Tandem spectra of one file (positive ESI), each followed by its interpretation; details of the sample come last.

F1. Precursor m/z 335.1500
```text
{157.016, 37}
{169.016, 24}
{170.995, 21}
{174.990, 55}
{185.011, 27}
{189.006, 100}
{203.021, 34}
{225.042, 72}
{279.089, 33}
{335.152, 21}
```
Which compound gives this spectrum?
Reads as nickel adduct ion (NiC16H27N3O+). Elutes at 7.4 min.

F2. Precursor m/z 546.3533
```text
{55.907, 4}
{86.097, 12} "C5H12N+"
{104.107, 100} "C5H14NO+"
{146.982, 12} "C2H5NaO4P+"
{172.112, 6} "C12H14N+"
{292.291, 6}
{487.280, 31} "C23H45NaO7P+ (C3H9N lost)"
```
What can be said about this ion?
Tentatively the lipid LPC 18:0 (C26H54NO7P, [M+Na]+). Elutes at 7.5 min.

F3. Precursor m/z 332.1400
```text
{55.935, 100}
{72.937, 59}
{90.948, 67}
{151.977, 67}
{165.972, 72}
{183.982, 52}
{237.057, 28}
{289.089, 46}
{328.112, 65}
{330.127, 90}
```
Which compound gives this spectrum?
Reads as iron adduct ion (FeC14H27N3ONa+). Elutes at 7.5 min.

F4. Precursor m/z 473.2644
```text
{55.055, 4} "C4H7+"
{69.070, 4} "C5H9+"
{95.086, 5} "C7H11+"
{134.982, 49} "CH5NaO4P+"
{209.018, 6} "C4H11NaO6P+"
{284.230, 4}
{339.289, 21} "C21H39O3+"
{379.280, 6}
{455.257, 5}
{473.264, 100} "precursor"
```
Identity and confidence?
Tentatively CCCCCCCCC=CCCCCCCCC(=O)OCC(O)COP(=O)(O)OC or a related isomer (C22H43O7P, [M+Na]+). Elutes at 7.5 min.
Possible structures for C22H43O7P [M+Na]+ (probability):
53% CCCCCCCCC=CCCCCCCCC(=O)OCC(O)COP(=O)(O)OC
8% CCCCCCCCC=CCCCCCCCC(=O)OC(CO)COP(=O)(O)OC
39% not listed

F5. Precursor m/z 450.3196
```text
{71.104, 5}
{113.000, 6}
{155.010, 6}
{169.026, 13}
{286.972, 6}
{343.943, 6}
{360.325, 45} "C22H43NNaO+ (C2H2O4 lost)"
{450.320, 100} "precursor"
```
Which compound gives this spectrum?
Tentative composition C24H45NNaO5+. This scan alone may not settle the call. Elutes at 7.5 min.

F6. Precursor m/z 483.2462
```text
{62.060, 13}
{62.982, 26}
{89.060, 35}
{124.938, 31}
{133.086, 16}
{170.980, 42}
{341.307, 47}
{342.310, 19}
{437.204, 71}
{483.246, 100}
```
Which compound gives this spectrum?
Neutral losses: C2H6O to 437.204. By mass alone: 133.086 C6H13O3+, 89.060 C4H9O2+, 62.060 C2H8NO+. Possible markers: 133.086 (polyethylene glycol unit), 89.060 (polyethylene glycol unit). Elutes at 7.5 min.

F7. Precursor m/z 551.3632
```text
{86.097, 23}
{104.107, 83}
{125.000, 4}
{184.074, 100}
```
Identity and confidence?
By mass alone: 104.107 C5H14NO+, 86.097 C5H12N+. Possible markers: 104.107 (choline). Elutes at 7.5 min.

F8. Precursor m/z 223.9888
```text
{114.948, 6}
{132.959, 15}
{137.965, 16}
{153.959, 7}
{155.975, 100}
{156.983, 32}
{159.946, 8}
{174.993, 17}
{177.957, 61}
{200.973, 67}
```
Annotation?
Reads as inorganic or metal-containing ion. Elutes at 7.5 min.

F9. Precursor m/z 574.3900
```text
{86.097, 21} "C5H12N+"
{104.107, 100} "C5H14NO+"
{119.854, 4}
{146.982, 20}
{303.172, 5} "C15H28O4P+"
{392.090, 5}
{404.475, 4}
{439.172, 6}
{515.312, 30} "C27H48O7P+ (C3H9N lost)"
```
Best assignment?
Tentatively the lipid LPC 22:3 (C30H56NO7P, [M+H]+). This scan alone may not settle the call. Elutes at 7.5 min.

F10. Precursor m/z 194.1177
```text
{58.066, 18} "C3H8N+"
{71.941, 4}
{107.049, 4} "C7H7O+ (C4H9NO lost)"
{111.969, 11}
{112.967, 12}
{129.979, 5}
{130.977, 5}
{135.044, 64} "C8H7O2+ (C3H9N lost)"
{148.977, 8}
{194.118, 100} "precursor"
```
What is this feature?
C11H16NO2+; most likely C11H16NO2 as [M]+. No structure assigned. Elutes at 7.6 min.
Possible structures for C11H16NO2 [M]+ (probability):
52% (4-carboxyphenyl)methyl-trimethylazanium, C[N+](C)(C)Cc1ccc(C(=O)O)cc1
48% not listed

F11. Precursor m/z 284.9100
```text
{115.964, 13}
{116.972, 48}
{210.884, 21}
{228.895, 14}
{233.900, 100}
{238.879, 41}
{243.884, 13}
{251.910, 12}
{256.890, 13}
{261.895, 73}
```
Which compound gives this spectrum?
Reads as inorganic or metal-containing ion. Elutes at 7.6 min.

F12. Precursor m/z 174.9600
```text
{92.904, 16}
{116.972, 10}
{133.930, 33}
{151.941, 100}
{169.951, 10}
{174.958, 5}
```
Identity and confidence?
Reads as inorganic or metal-containing ion. Elutes at 7.6 min.

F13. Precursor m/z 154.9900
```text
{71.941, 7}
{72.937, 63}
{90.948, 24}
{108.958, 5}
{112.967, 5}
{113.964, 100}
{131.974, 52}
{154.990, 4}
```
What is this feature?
Reads as inorganic or metal-containing ion. Elutes at 7.6 min.

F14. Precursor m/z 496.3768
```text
{57.070, 17} "C4H9+"
{62.061, 40} "C2H8NO+"
{71.086, 19} "C5H11+"
{75.044, 19} "C3H7O2+"
{86.097, 19} "C5H12N+"
{98.984, 18} "H4O4P+"
{104.107, 81} "C5H14NO+"
{155.011, 25} "C3H8O5P+"
{184.074, 100} "C5H15NO4P+"
{341.307, 25} "C21H41O3+"
```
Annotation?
Tentatively the lipid LPC O-17:0 (C25H54NO6P, [M+H]+). Elutes at 7.6 min.

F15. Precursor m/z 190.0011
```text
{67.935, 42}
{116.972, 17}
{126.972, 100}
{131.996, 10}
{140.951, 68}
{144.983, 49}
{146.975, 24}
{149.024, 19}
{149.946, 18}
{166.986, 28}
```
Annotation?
Reads as inorganic or metal-containing ion. Elutes at 7.7 min.

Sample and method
Organism or sample type: Mus musculus
Instrument: Q Exactive
Study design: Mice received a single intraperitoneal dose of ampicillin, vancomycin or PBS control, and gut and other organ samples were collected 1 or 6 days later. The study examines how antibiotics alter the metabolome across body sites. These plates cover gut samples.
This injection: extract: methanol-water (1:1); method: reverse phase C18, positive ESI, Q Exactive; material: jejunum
Data set: ABX 3D Mouse Plates 1-16
